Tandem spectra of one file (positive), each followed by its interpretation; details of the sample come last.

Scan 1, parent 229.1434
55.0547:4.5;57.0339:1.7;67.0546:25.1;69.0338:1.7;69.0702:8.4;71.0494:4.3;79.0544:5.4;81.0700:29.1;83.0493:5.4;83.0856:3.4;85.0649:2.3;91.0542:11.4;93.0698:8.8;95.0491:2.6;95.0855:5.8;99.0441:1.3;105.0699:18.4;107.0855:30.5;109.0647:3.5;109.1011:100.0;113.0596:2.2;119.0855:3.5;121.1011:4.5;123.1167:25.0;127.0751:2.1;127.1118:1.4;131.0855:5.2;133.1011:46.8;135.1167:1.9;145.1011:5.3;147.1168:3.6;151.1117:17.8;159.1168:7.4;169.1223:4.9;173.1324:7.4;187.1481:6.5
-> C12H21O4+; most likely C12H20O4 as [M+H]+. No structure assigned. Estimated probability 0.83. RT = 7.1 min.
Annotated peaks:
169.1223: C10H17O2+ (loss of C2H4O2)
151.1117: C10H15O+ (loss of C2H6O3)
145.1011: C11H13+ (loss of CH8O4)
133.1011: C10H13+ (loss of C2H8O4)
131.0855: C10H11+ (loss of C2H10O4)
123.1167: C9H15+
109.1011: C8H13+
107.0855: C8H11+
105.0699: C8H9+
95.0855: C7H11+
93.0698: C7H9+
91.0542: C7H7+
83.0493: C5H7O+
81.0700: C6H9+
79.0544: C6H7+
71.0494: C4H7O+
69.0702: C5H9+
67.0546: C5H7+
55.0547: C4H7+

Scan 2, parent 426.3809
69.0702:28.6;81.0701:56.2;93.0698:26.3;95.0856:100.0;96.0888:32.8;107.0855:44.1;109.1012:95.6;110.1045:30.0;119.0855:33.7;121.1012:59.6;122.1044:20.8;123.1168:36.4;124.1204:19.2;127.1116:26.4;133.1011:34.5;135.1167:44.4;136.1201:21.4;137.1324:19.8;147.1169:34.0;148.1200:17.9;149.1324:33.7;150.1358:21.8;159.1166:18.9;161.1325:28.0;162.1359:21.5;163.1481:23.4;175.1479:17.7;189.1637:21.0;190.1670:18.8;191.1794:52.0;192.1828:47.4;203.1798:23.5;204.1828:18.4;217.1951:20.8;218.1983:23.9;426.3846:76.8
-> Small ions: 163.1481 C12H19+, 161.1325 C12H17+, 159.1166 C12H15+, 149.1324 C11H17+, 147.1169 C11H15+, 137.1324 C10H17+, 135.1167 C10H15+, 133.1011 C10H13+, 127.1116 C8H15O+, 123.1168 C9H15+, 119.0855 C9H11+, 109.1012 C8H13+, 107.0855 C8H11+, 95.0856 C7H11+, 93.0698 C7H9+, 81.0701 C6H9+, 69.0702 C5H9+. RT = 7.3 min

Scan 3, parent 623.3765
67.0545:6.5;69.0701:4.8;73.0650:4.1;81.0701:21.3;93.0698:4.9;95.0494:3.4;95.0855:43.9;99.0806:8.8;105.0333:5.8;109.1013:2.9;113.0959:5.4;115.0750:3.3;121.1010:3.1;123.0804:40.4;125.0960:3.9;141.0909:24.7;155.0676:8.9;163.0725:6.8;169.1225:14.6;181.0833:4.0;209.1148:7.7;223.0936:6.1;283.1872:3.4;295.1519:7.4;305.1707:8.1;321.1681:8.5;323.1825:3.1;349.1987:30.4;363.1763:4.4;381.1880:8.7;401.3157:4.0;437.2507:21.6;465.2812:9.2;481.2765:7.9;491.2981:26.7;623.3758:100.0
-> Small ions: 169.1225 C10H17O2+, 141.0909 C8H13O2+, 125.0960 C8H13O+, 123.0804 C8H11O+, 115.0750 C6H11O2+, 113.0959 C7H13O+, 109.1013 C8H13+, 99.0806 C6H11O+, 95.0855 C7H11+, 95.0494 C6H7O+, 93.0698 C7H9+, 81.0701 C6H9+, 73.0650 C4H9O+, 69.0701 C5H9+, 67.0545 C5H7+. Candidate ion formulas, none certain: C32H56NaO10+ (96% of fragment height). RT = 7.2 min

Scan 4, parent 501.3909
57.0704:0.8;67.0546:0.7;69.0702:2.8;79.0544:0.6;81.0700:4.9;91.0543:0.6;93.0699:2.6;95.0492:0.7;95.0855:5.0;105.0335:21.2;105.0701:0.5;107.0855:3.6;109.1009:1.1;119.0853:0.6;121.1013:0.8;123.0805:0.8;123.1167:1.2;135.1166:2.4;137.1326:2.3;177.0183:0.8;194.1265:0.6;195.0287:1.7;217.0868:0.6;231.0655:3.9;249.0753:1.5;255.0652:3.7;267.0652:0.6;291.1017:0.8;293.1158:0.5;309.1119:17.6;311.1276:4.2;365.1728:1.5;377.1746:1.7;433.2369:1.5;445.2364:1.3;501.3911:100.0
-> Small ions: 137.1326 C10H17+, 135.1166 C10H15+, 123.1167 C9H15+, 109.1009 C8H13+, 107.0855 C8H11+, 95.0855 C7H11+, 93.0699 C7H9+, 81.0700 C6H9+, 69.0702 C5H9+. RT = 7.2 min

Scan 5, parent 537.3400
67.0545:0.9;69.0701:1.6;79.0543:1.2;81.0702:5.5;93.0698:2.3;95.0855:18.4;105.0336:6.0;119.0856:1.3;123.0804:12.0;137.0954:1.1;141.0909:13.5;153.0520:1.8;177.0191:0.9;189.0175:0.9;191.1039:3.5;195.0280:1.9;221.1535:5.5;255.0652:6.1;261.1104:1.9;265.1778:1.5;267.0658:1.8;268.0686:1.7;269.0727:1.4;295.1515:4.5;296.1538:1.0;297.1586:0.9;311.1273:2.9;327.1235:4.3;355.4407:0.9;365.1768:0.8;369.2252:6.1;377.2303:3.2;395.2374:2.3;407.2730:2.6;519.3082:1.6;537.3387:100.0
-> Small ions: 141.0909 C8H13O2+, 123.0804 C8H11O+, 119.0856 C9H11+, 95.0855 C7H11+, 93.0698 C7H9+, 81.0702 C6H9+, 79.0543 C6H7+, 69.0701 C5H9+. Candidate ion formulas, none certain: C28H50NaO8+ (81% of fragment height). RT = 7.1 min

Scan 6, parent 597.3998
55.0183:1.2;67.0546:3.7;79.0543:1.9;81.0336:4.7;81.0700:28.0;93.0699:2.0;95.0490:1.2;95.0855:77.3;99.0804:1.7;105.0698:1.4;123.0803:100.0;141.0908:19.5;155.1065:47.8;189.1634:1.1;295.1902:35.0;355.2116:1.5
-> Tentative composition C33H57O9+. Estimated probability 0.74. RT = 7.3 min.
Annotated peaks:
295.1902: C17H27O4+
155.1065: C9H15O2+
141.0908: C8H13O2+
123.0803: C8H11O+
95.0855: C7H11+
81.0700: C6H9+
81.0336: C5H5O+

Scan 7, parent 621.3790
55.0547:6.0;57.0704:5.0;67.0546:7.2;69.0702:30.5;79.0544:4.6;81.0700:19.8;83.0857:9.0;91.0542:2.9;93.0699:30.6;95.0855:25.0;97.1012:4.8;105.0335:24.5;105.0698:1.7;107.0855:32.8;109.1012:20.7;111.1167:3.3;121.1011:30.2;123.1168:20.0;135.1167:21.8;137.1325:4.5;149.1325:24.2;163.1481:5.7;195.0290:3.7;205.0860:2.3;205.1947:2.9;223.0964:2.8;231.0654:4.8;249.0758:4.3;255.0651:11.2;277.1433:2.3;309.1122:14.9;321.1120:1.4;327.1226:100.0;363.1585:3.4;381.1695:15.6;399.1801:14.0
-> C38H53O7+; most likely C38H52O7 as [M+H]+. No structure assigned. Estimated probability 0.81. RT = 7.4 min.
Annotated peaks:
399.1801: C23H27O6+
381.1695: C23H25O5+
327.1226: C19H19O5+
309.1122: C19H17O4+
255.0651: C15H11O4+
249.0758: C13H13O5+
231.0654: C13H11O4+
163.1481: C12H19+
149.1325: C11H17+
137.1325: C10H17+
135.1167: C10H15+
123.1168: C9H15+
109.1012: C8H13+
107.0855: C8H11+
105.0335: C7H5O+
97.1012: C7H13+
95.0855: C7H11+
93.0699: C7H9+
83.0857: C6H11+
81.0700: C6H9+
79.0544: C6H7+
69.0702: C5H9+
67.0546: C5H7+
57.0704: C4H9+
55.0547: C4H7+

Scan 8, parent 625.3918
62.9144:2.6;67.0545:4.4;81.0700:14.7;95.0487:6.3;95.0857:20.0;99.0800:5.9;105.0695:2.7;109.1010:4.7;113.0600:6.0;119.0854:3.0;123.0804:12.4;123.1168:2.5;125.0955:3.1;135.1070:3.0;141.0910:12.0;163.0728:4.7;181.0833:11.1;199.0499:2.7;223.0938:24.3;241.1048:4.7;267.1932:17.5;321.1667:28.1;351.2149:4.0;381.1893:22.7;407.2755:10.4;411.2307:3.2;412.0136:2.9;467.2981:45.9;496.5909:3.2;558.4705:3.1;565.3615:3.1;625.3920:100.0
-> Small ions: 141.0910 C8H13O2+, 123.1168 C9H15+, 123.0804 C8H11O+, 119.0854 C9H11+, 113.0600 C6H9O2+, 109.1010 C8H13+, 105.0695 C8H9+, 99.0800 C6H11O+, 95.0857 C7H11+, 95.0487 C6H7O+, 81.0700 C6H9+, 67.0545 C5H7+. Candidate ion formulas, none certain: C32H58NaO10+ (97% of fragment height). RT = 7.1 min

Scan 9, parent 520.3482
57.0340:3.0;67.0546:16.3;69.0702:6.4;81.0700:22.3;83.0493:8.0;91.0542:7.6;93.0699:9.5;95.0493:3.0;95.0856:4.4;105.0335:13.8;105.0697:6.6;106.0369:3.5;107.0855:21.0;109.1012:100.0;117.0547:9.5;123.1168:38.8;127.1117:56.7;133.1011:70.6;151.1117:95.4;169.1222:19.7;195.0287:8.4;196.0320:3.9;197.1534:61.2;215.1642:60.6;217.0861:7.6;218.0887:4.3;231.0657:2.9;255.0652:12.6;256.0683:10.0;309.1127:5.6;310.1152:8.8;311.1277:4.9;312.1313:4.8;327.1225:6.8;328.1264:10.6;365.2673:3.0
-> Tentative composition C26H50NO9+. Estimated probability 0.55. RT = 7.3 min.
Annotated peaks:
217.0861: C13H13O3+
215.1642: C12H23O3+
197.1534: C12H21O2+
195.0287: C9H7O5+
169.1222: C10H17O2+
151.1117: C10H15O+
133.1011: C10H13+
127.1117: C8H15O+
123.1168: C9H15+
117.0547: C5H9O3+
109.1012: C8H13+
107.0855: C8H11+
105.0697: C8H9+
105.0335: C7H5O+
95.0856: C7H11+
93.0699: C7H9+
91.0542: C7H7+
83.0493: C5H7O+
81.0700: C6H9+
69.0702: C5H9+
67.0546: C5H7+

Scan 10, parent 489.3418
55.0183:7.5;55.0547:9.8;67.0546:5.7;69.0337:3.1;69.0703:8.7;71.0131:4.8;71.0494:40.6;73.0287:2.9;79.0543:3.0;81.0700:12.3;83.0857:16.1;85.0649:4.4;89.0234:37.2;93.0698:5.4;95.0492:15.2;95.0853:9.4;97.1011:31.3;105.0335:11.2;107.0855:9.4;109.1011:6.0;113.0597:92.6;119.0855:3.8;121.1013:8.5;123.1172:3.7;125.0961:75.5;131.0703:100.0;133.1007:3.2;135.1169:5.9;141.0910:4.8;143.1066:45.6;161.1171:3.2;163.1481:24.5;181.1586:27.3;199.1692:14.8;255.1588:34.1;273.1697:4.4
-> Tentative composition C26H49O8+. Estimated probability 0.80. RT = 7.3 min.
Annotated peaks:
273.1697: C14H25O5+
255.1588: C14H23O4+
199.1692: C12H23O2+
181.1586: C12H21O+
163.1481: C12H19+
143.1066: C8H15O2+
141.0910: C8H13O2+
135.1169: C10H15+
131.0703: C6H11O3+
125.0961: C8H13O+
113.0597: C6H9O2+
109.1011: C8H13+
107.0855: C8H11+
105.0335: C7H5O+
97.1011: C7H13+
95.0853: C7H11+
95.0492: C6H7O+
93.0698: C7H9+
89.0234: C3H5O3+
85.0649: C5H9O+
83.0857: C6H11+
81.0700: C6H9+
71.0494: C4H7O+
71.0131: C3H3O2+
69.0703: C5H9+
67.0546: C5H7+
55.0547: C4H7+
55.0183: C3H3O+

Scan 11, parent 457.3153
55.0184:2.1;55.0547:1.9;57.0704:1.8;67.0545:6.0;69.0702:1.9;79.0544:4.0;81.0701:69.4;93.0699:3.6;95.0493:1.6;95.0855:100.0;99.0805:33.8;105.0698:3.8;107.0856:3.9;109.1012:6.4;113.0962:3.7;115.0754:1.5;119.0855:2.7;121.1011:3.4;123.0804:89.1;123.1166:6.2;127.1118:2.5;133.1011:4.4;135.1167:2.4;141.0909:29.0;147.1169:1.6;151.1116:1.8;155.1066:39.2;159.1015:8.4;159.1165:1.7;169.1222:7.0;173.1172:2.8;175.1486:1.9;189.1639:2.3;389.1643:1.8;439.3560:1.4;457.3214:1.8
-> Candidate ion formulas, none certain: C25H45O7+ (100% of fragment height). If right, neutral C25H44O7, [M+H]+. Under C25H45O7+: fragment formulas: 169.1222 C10H17O2+, 159.1015 C8H15O3+, 155.1066 C9H15O2+, 141.0909 C8H13O2+, 133.1011 C10H13+, 123.1166 C9H15+, 123.0804 C8H11O+, 109.1012 C8H13+, 99.0805 C6H11O+, 95.0855 C7H11+, 81.0701 C6H9+, 79.0544 C6H7+, 67.0545 C5H7+. RT = 7.1 min

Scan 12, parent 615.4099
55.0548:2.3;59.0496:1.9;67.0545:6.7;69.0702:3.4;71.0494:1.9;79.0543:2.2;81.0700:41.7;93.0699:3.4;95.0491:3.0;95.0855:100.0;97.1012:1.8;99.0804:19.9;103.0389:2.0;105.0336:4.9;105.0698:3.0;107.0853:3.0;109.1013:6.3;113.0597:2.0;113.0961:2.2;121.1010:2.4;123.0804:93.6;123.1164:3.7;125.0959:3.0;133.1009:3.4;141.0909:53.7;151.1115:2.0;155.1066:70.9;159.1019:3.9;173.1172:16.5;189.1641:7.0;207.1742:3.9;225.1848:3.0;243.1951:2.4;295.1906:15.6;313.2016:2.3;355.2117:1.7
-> Tentative composition C33H59O10+. Estimated probability 0.53. RT = 7.3 min.
Annotated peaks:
295.1906: C17H27O4+
189.1641: C14H21+
173.1172: C9H17O3+
155.1066: C9H15O2+
141.0909: C8H13O2+
123.0804: C8H11O+
109.1013: C8H13+
105.0336: C7H5O+
99.0804: C6H11O+
95.0855: C7H11+
81.0700: C6H9+
67.0545: C5H7+

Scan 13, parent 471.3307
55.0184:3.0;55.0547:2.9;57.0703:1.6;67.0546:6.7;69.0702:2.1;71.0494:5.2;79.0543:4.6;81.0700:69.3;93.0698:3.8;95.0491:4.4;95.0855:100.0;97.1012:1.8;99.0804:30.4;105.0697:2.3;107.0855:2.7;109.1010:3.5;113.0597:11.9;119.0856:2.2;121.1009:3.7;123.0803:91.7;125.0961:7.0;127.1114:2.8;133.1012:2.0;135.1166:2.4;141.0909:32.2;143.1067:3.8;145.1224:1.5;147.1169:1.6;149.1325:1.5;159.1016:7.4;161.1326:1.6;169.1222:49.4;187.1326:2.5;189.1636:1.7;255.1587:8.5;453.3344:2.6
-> Tentative composition C26H47O7+. Another ion of the same compound would help confirm this. Estimated probability 0.69. RT = 7.3 min.
Annotated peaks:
255.1587: C14H23O4+
169.1222: C10H17O2+
159.1016: C8H15O3+
141.0909: C8H13O2+
125.0961: C8H13O+
123.0803: C8H11O+
113.0597: C6H9O2+
99.0804: C6H11O+
95.0855: C7H11+
95.0491: C6H7O+
81.0700: C6H9+
79.0543: C6H7+
71.0494: C4H7O+
67.0546: C5H7+

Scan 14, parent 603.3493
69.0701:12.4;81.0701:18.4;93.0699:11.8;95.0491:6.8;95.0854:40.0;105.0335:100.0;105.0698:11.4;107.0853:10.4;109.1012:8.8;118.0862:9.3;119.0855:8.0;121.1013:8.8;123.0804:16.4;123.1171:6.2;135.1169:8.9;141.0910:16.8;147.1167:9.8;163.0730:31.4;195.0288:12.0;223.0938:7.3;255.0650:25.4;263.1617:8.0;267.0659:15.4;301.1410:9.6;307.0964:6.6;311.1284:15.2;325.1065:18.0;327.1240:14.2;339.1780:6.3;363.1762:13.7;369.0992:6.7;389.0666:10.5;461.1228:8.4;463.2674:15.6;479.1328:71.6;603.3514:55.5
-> Small ions: 147.1167 C11H15+, 141.0910 C8H13O2+, 135.1169 C10H15+, 123.1171 C9H15+, 123.0804 C8H11O+, 119.0855 C9H11+, 118.0862 C5H12NO2+, 109.1012 C8H13+, 107.0853 C8H11+, 105.0698 C8H9+, 95.0854 C7H11+, 95.0491 C6H7O+, 93.0699 C7H9+, 81.0701 C6H9+, 69.0701 C5H9+. RT = 7.1 min

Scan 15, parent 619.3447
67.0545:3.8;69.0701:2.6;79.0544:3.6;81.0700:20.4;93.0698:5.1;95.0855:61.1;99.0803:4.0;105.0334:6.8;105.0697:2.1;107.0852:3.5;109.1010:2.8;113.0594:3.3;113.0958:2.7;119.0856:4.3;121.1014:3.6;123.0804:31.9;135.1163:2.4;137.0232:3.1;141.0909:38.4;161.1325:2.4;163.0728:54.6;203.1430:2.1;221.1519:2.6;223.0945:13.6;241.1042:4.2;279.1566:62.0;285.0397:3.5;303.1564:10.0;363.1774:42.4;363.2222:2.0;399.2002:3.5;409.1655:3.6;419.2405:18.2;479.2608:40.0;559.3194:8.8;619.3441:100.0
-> Tentative composition C32H52NaO10+. Estimated probability 0.80. RT = 7.1 min.
Annotated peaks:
619.3441: C32H52NaO10+ (precursor)
479.2608: C24H40NaO8+
419.2405: C22H36NaO6+
363.1774: C18H28NaO6+
303.1564: C16H24NaO4+
285.0397: C15H9O6+
279.1566: C14H24NaO4+
241.1042: C10H18NaO5+
223.0945: C10H16NaO4+
221.1519: C12H22NaO2+
163.0728: C8H12NaO2+
141.0909: C8H13O2+
137.0232: C7H5O3+
123.0804: C8H11O+
119.0856: C9H11+
113.0958: C7H13O+
113.0594: C6H9O2+
109.1010: C8H13+
107.0852: C8H11+
105.0334: C7H5O+
99.0803: C6H11O+
95.0855: C7H11+
93.0698: C7H9+
81.0700: C6H9+
79.0544: C6H7+
69.0701: C5H9+
67.0545: C5H7+

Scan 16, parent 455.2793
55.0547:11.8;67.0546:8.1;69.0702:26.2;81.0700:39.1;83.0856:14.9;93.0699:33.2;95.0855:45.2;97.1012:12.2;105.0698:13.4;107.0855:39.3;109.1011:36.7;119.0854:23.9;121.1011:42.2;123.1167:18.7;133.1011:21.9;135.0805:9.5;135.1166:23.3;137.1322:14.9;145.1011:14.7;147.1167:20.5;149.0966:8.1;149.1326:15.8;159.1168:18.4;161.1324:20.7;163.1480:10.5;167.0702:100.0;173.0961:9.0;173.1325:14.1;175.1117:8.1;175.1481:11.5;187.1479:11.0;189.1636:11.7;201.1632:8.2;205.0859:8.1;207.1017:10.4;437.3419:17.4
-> Tentative composition C28H39O5+. Estimated probability 0.69. RT = 7.3 min.
Annotated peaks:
207.1017: C12H15O3+
205.0859: C12H13O3+
201.1632: C15H21+
189.1636: C14H21+
187.1479: C14H19+
175.1481: C13H19+
175.1117: C12H15O+
173.1325: C13H17+
173.0961: C12H13O+
167.0702: C9H11O3+
163.1480: C12H19+
161.1324: C12H17+
159.1168: C12H15+
149.1326: C11H17+
149.0966: C10H13O+
147.1167: C11H15+
145.1011: C11H13+
137.1322: C10H17+
135.1166: C10H15+
135.0805: C9H11O+
133.1011: C10H13+
123.1167: C9H15+
119.0854: C9H11+
109.1011: C8H13+
107.0855: C8H11+
105.0698: C8H9+
97.1012: C7H13+
95.0855: C7H11+
93.0699: C7H9+
83.0856: C6H11+
81.0700: C6H9+
69.0702: C5H9+
67.0546: C5H7+
55.0547: C4H7+

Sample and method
Source given for the study: environmental samples
Mass spectrometer: Q Exactive
Method: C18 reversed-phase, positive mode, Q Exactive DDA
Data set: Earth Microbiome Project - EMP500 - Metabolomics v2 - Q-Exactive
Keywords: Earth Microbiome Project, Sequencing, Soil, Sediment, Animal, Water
